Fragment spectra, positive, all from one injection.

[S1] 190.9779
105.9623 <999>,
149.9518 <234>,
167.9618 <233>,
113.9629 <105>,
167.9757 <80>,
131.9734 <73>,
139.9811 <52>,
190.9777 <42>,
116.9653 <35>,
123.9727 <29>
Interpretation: Likely inorganic or metal-containing ion. (p = 0.80). It comes off at 800 s.

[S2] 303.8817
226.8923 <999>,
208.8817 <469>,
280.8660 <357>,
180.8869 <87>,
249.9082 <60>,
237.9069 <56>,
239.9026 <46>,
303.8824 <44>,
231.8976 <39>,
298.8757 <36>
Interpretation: Likely inorganic or metal-containing ion. (p = 0.80). It comes off at 801 s.

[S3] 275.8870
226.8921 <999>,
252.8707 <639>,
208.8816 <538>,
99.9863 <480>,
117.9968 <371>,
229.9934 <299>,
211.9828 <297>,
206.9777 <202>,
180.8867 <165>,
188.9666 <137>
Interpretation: Likely inorganic or metal-containing ion. (p = 0.80). It comes off at 804 s.

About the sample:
Mass spectrometer: Q Exactive
Study design: Non-targeted metabolomics of solid-phase extracted dissolved organic matter from seawater and sea spray aerosol produced in a marine aerosol reactor tank during induced phytoplankton blooms. Samples come from several bloom stages and blanks.
This injection: run type: blank
Dataset: IIN - MART2018 Sea Spray Aerosol
